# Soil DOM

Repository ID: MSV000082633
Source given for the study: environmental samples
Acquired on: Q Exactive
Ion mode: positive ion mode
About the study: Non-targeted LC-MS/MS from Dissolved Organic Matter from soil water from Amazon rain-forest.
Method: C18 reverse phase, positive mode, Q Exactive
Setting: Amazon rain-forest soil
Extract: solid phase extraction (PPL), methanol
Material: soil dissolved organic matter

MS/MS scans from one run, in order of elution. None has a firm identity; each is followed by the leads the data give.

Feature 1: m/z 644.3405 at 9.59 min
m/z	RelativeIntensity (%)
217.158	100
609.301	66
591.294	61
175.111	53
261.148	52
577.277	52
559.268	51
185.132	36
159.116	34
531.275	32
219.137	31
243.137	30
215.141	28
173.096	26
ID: By mass alone: 159.116 C12H15+. Formula: undetermined. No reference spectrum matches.

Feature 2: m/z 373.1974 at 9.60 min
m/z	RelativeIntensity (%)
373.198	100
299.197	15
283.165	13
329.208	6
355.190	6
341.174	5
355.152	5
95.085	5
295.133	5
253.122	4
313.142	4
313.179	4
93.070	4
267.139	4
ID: By mass alone: 95.085 C7H11+, 93.070 C7H9+. Formula: undetermined. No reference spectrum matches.

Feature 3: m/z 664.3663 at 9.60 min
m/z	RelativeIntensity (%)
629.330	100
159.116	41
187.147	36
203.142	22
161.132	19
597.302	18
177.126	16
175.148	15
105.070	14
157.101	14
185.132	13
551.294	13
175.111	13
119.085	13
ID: By mass alone: 161.132 C12H17+, 159.116 C12H15+, 157.101 C12H13+, 119.085 C9H11+, 105.070 C8H9+. Formula: undetermined. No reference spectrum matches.
